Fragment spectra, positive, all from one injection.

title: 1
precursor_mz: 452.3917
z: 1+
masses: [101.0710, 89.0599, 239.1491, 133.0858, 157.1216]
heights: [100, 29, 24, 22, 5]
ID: Composition C24H54NO6+; not identified further. Some main peaks are unassigned, so the spectrum may be mixed. tR 822 s.

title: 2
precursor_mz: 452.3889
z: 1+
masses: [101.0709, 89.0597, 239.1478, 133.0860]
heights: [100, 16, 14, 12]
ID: Unassigned. tR 822 s.

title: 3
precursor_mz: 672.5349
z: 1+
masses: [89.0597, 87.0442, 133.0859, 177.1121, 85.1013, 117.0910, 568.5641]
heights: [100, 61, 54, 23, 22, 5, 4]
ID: No confident match or formula. tR 823 s.

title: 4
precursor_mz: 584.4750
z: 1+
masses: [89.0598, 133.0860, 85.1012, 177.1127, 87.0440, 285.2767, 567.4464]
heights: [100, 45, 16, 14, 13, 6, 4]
annotation: ["C4H9O2+", "C6H13O3+", "C6H13+", "C8H17O4+", "C4H7O2+", null, "C30H63O9+"]
ID: Tentatively CCCCCCCCCCCCCCOCCOCCOCCOCCOCCOCCOCCOCCO or a related isomer (C30H62O9, [M+NH4]+). Likely class: Organooxygen compounds. tR 824 s.
Ranked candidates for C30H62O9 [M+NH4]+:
  CCCCCCCCCCCCCCOCCOCCOCCOCCOCCOCCOCCOCCO (64%)
  other (36%)

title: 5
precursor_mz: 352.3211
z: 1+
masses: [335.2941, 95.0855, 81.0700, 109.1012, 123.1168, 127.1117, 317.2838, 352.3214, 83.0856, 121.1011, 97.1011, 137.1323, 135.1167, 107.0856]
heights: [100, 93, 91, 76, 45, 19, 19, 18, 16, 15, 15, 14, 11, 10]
annotation: ["C22H39O2+", "C7H11+", "C6H9+", "C8H13+", "C9H15+", "C8H15O+", "C22H37O+", "C22H42NO2+ precursor", "C6H11+", "C9H13+", "C7H13+", "C10H17+", "C10H15+", "C8H11+"]
ID: Likely formula C22H38O2 ([M+NH4]+, ion C22H42NO2+). tR 824 s.

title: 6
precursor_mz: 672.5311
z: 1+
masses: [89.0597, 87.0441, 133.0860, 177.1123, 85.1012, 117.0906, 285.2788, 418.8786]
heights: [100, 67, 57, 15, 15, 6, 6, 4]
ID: Unknown. tR 825 s.

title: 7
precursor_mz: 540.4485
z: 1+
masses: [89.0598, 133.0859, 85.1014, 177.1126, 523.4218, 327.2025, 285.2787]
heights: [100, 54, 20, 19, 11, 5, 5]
annotation: [null, null, "C6H13+", null, "C28H59O8+", "C14H31O8+", "C18H37O2+"]
ID: Tentatively CCCCCCCCCCCCCCOCCOCCOCCOCCOCCOCCOCCO or a related isomer (C28H58O8, [M+NH4]+). Likely class: Organooxygen compounds. tR 825 s.
Ranked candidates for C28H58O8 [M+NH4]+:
  CCCCCCCCCCCCCCOCCOCCOCCOCCOCCOCCOCCO (51%)
  other (49%)

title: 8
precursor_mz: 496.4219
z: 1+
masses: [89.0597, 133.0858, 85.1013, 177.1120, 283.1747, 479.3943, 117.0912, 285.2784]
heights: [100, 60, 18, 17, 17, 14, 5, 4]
annotation: [null, null, "C6H13+", null, "C12H27O7+", "C26H55O7+", "C6H13O2+", null]
ID: Tentatively 3,6,9,12,15,18-Hexaoxadotriacontan-1-ol, CCCCCCCCCCCCCCOCCOCCOCCOCCOCCOCCO or a related isomer (C26H54O7, [M+NH4]+). Likely class: Organooxygen compounds. tR 825 s.
Ranked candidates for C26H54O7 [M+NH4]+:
  3,6,9,12,15,18-Hexaoxadotriacontan-1-ol, CCCCCCCCCCCCCCOCCOCCOCCOCCOCCOCCO (56%)
  other (44%)

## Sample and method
This injection: blank injection
